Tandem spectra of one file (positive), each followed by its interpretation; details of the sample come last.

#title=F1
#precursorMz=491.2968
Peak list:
81.072	3
109.062	3
109.099	4
111.117	3
119.087	4
121.098	3
147.044	94 "C9H7O2+"
148.050	3
149.131	3
165.055	21 "C9H9O3+"
191.104	3
217.193	4
221.089	4
235.208	10
253.220	7
309.243	5 "C19H33O3+"
310.249	3
327.252	77 "C19H35O4+"
328.260	11
473.288	8 "C28H41O6+ (loss of H2O)"
473.341	3
491.298	100 "precursor"
ID: Ion C28H43O7+, likely [M+H]+ of C28H42O7; structure open. RT = 3.3 min

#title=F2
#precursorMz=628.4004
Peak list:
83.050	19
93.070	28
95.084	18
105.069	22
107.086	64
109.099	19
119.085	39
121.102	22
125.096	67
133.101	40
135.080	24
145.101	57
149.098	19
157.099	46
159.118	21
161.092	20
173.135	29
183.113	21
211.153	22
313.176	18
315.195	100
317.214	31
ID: Low-mass fragments fit 161.092 C6H13N2O3+, 135.080 C9H11O+, 125.096 C8H13O+, 119.085 C9H11+, 107.086 C8H11+, 105.069 C8H9+, 93.070 C7H9+, 83.050 C5H7O+. Formula: undetermined. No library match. RT = 3.4 min

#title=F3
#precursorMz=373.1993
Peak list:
109.099	3
131.085	6 "C10H11+"
161.059	17 "C10H9O2+"
175.074	6 "C11H11O2+"
225.129	4
225.165	6
235.150	3
243.149	3
253.123	5 "C17H17O2+"
253.161	7
267.172	31 "C19H23O+"
268.173	7
271.135	4
271.164	7
285.182	29 "C19H25O2+ (loss of C3H4O3)"
286.192	4
295.169	18 "C20H23O2+ (loss of C2H6O3)"
296.170	4
313.177	100 "C20H25O3+ (loss of C2H4O2)"
314.182	17
315.196	8 "C20H27O3+ (loss of C2H2O2)"
373.199	24 "precursor"
ID: Ion C22H29O5+, likely [M+H]+ of C22H28O5; structure open. RT = 3.4 min

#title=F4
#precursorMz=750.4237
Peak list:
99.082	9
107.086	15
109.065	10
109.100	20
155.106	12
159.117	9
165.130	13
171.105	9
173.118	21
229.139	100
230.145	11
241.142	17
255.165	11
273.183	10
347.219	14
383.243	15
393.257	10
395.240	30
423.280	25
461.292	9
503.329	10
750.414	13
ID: Low-mass fragments fit 109.100 C8H13+, 109.065 C7H9O+, 107.086 C8H11+. Formula: undetermined. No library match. RT = 3.3 min

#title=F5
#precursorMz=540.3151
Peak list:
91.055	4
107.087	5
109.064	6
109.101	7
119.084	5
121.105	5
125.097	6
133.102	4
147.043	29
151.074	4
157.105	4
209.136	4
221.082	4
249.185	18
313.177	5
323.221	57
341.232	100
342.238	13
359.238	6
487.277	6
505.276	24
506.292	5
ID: Low-mass fragments fit 119.084 C9H11+, 109.101 C8H13+. Formula: undetermined. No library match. RT = 3.2 min

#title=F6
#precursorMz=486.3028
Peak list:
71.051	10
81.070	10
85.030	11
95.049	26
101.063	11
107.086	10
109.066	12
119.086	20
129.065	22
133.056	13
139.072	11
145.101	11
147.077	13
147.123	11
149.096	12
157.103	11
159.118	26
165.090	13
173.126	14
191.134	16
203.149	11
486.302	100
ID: Tentative composition C25H44NO8+. RT = 3.5 min

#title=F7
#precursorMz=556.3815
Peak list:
93.068	37
95.084	39 "C7H11+"
105.070	70 "C8H9+"
107.085	71 "C8H11+"
109.100	44 "C8H13+"
119.086	54 "C9H11+"
121.102	43
125.094	100
131.083	36
133.101	34
135.115	31
145.100	46
147.117	29
157.101	37 "C12H13+"
159.116	42
163.115	34
171.120	32
173.133	45 "C13H17+"
175.145	34
181.123	37
183.114	22
209.138	22 "C9H21O5+"
ID: Ion C30H54NO8+, likely [M+NH4]+ of C30H50O8; structure open. Likely class: Prenol lipids. RT = 3.5 min

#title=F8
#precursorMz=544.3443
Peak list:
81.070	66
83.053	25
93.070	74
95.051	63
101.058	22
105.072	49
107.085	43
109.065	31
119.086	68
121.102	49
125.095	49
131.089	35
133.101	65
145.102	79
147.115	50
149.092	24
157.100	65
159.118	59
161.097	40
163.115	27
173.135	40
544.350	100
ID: Tentative composition C28H50NO9+. This scan alone may not settle the call. RT = 3.5 min

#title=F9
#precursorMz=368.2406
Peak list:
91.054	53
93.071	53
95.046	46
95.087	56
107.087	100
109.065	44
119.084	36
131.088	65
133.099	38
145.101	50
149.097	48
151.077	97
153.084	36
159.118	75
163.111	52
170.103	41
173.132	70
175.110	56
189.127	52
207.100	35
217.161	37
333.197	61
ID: The ion is C20H34NO5+. RT = 3.2 min

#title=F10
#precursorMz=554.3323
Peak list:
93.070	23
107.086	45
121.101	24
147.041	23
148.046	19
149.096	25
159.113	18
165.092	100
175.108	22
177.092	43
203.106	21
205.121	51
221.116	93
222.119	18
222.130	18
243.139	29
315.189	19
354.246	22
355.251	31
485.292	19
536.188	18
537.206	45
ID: The ion is C29H48NO9+. RT = 3.5 min

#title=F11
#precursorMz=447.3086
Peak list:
85.029	4
121.103	3
123.116	3
139.106	3
151.073	3
159.118	3
161.133	4
165.131	3
262.190	11
290.186	4
291.192	13
383.292	4
397.281	5
401.303	3
412.293	8
413.298	6
415.285	28 "C26H39O4+ (loss of CH4O)"
416.286	5
429.299	7 "C27H41O4+ (loss of H2O)"
430.306	100 "C27H42O4+•"
431.308	21
447.310	34 "precursor"
ID: Tentative composition C27H43O5+. This scan alone may not settle the call. RT = 3.6 min.
Chance of each structure for C27H42O5 [M+H]+: CC(CCC(=O)O)C1CCC2(C)C3C(=O)CC4C(C)(C)C(O)CCC4(C)C3C(=O)CC12C (36%); CC1CCC2(OC1)OC1CC3C4CCC5CC(O)CCC5(C)C4C(=O)C(O)C3(C)C1C2C (7%); something else (57%)

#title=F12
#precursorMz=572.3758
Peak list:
93.070	29 "C7H9+"
95.048	17
95.087	18
105.070	39 "C8H9+"
107.086	30 "C8H11+"
109.101	35 "C8H13+"
119.086	50 "C9H11+"
121.101	27
131.085	29 "C10H11+"
133.101	40
135.081	17 "C9H11O+"
145.099	23
147.118	28
157.101	20 "C12H13+"
159.114	37
173.133	20 "C13H17+"
175.149	30 "C13H19+"
267.173	20 "C19H23O+"
295.171	42
313.178	100 "C20H25O3+"
314.182	18
572.378	20 "precursor"
ID: Ion C30H54NO9+, likely [M+NH4]+ of C30H50O9; structure open. RT = 3.3 min

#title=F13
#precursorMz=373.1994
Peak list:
95.086	4
131.087	6
143.083	4
161.058	12
175.075	5 "C11H11O2+"
225.131	5
225.161	9
249.164	6 "C19H21+"
253.122	3
253.157	5 "C18H21O+"
267.173	32 "C19H23O+"
268.180	4
271.131	5 "C17H19O3+"
271.164	4
285.185	23 "C19H25O2+ (loss of C3H4O3)"
286.185	5
295.169	17 "C20H23O2+ (loss of C2H6O3)"
297.182	4
313.179	100 "C20H25O3+ (loss of C2H4O2)"
314.179	13
315.192	5
373.198	18 "precursor"
ID: Ion C22H29O5+, likely [M+H]+ of C22H28O5; structure open. RT = 3.4 min

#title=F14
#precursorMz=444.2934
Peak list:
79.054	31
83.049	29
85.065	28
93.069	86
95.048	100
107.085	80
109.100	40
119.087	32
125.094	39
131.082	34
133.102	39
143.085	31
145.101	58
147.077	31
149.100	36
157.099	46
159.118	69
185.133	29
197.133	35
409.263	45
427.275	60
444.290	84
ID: Low-mass fragments fit 143.085 C11H11+, 109.100 C8H13+, 107.085 C8H11+, 93.069 C7H9+, 85.065 C5H9O+, 79.054 C6H7+. Formula: undetermined. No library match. RT = 3.4 min

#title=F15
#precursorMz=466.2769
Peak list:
95.049	6 "C6H7O+"
107.084	6
119.090	5
135.079	5
145.099	7
147.043	6
151.075	40 "C9H11O2+"
175.109	9
179.140	5
181.125	5
191.106	100 "C12H15O2+"
205.119	5
231.134	5
303.046	8
304.053	5
384.304	6
402.301	5
415.244	6
430.314	6
431.307	5
448.315	5
466.280	19 "precursor"
ID: Tentative composition C25H40NO7+. RT = 3.4 min

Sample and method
Source given for the study: eudicotyledons
Acquired on: Maxis II q-TOF
Preparation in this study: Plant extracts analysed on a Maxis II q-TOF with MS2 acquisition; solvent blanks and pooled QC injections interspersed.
Study: Various plant parts
